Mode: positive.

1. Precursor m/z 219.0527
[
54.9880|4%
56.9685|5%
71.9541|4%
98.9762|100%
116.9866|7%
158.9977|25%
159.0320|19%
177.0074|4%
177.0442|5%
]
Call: Reads as metal adduct ion. (p = 0.60). Elutes at 453 s.

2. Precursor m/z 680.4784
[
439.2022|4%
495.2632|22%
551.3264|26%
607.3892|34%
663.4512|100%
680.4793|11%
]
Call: Main product ions: 663.4512 C42H64O4P+, 607.3892 C38H56O4P+, 551.3264 C34H48O4P+, 495.2632 C30H40O4P+. [M+NH4]+ of C42H63O4P; probably Tris(2,4-di-tert-butylphenyl)phosphate, CC(C)(C)c1ccc(OP(=O)(Oc2ccc(C(C)(C)C)cc2C(C)(C)C)Oc2ccc(C(C)(C)C)cc2C(C)(C)C)c(C(C)(C)C)c1 or a near isomer. (p = 0.78). Elutes at 458 s.
Ranked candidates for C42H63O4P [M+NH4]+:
  Tris(2,4-di-tert-butylphenyl)phosphate, CC(C)(C)c1ccc(OP(=O)(Oc2ccc(C(C)(C)C)cc2C(C)(C)C)Oc2ccc(C(C)(C)C)cc2C(C)(C)C)c(C(C)(C)C)c1, p=0.39
  tris(3,5-ditert-butylphenyl) phosphate, CC(C)(C)c1cc(OP(=O)(Oc2cc(C(C)(C)C)cc(C(C)(C)C)c2)Oc2cc(C(C)(C)C)cc(C(C)(C)C)c2)cc(C(C)(C)C)c1, p=0.04
  none of these, p=0.57

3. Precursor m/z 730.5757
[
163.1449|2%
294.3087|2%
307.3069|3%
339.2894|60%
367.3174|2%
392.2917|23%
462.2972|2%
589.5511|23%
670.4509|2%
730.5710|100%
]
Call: Fragments: 392.2917 C20H43NO4P+, 339.2894 C21H39O3+. Tentatively the lipid PE O-36:2 (C41H80NO7P, [M+H]+). (p = 0.54). Elutes at 463 s.

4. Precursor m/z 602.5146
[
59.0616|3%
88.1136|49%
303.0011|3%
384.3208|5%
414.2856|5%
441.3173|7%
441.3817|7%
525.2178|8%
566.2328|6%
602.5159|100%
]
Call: Tentative composition C35H70NO6+. What was isolated is the M+2 isotope of that ion. Elutes at 472 s.

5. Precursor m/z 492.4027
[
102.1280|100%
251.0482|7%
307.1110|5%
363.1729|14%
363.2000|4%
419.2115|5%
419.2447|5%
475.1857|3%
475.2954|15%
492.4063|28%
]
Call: Low-mass fragments fit 102.1280 C6H16N+. Tentative formulas, best first: C30H54NO4+, score 0.22. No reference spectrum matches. Elutes at 476 s.

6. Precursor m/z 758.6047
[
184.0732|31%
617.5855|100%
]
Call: Losses from the precursor: C2H8NO4P to 617.5855. Main product ions: 617.5855 C41H77O3+, 184.0732 C5H15NO4P+. Tentative composition C43H85NO7P+. (p = 0.86). Elutes at 480 s.

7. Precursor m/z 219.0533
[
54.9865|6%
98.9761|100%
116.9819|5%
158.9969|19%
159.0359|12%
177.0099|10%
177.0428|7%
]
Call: Reads as metal adduct ion. (p = 0.60). Elutes at 481 s.

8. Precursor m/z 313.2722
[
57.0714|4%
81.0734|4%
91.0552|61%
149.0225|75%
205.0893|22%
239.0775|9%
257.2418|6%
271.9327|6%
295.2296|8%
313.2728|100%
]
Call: Ion formula C19H37O3+; adduct and structure open. A better scan would help confirm this. Elutes at 481 s.

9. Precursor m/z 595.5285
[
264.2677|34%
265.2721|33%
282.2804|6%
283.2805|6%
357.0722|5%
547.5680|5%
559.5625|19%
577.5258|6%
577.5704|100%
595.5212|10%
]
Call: Tentative composition C37H71O5+. Some main peaks are unassigned, so the spectrum may be mixed. Elutes at 485 s.

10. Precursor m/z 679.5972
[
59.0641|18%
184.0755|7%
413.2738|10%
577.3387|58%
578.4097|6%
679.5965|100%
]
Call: Ion formula C41H79N2O5+; adduct and structure open. Another ion of the same compound would help confirm this. Elutes at 490 s.

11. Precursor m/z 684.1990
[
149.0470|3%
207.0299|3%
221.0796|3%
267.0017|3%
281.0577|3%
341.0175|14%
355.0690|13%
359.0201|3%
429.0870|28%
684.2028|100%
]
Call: Reads as siloxane background ion. (p = 0.95). Elutes at 490 s.

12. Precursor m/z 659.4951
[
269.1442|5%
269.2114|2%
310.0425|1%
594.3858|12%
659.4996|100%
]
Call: Tentative composition C39H72KO5+. Another ion of the same compound would help confirm this. Elutes at 492 s.

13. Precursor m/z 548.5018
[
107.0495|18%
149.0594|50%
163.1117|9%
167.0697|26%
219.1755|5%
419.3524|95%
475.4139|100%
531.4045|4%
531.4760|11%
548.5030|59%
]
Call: Losses from the precursor: NH3 to 531.4760. Main product ions: 475.4139 C31H55O3+, 419.3524 C27H47O3+. [M+NH4]+ of C35H62O3; a weak lead is Irganox 1076, CCCCCCCCCCCCCCCCCCOC(=O)CCc1cc(C(C)(C)C)c(O)c(C(C)(C)C)c1 or something close to it. (p = 0.62). Elutes at 496 s.
Ranked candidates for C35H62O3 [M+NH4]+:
  Irganox 1076, CCCCCCCCCCCCCCCCCCOC(=O)CCc1cc(C(C)(C)C)c(O)c(C(C)(C)C)c1, p=0.62
  octadecyl 3-(2,3-ditert-butyl-4-hydroxyphenyl)propanoate, CCCCCCCCCCCCCCCCCCOC(=O)CCc1ccc(O)c(C(C)(C)C)c1C(C)(C)C, p=0.03
  none of these, p=0.35

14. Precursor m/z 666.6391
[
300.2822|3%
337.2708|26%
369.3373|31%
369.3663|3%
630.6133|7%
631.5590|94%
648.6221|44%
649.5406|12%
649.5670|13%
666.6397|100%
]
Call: Tentative composition C42H84NO4+. A better scan would help confirm this. Elutes at 500 s.

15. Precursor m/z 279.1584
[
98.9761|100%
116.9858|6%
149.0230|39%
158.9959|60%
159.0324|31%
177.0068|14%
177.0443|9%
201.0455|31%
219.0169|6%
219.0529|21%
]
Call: Reads as calcium adduct ion (CaC10H27N2O4+). (p = 0.73). Elutes at 502 s.

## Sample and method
Run type: pooled QC
Project: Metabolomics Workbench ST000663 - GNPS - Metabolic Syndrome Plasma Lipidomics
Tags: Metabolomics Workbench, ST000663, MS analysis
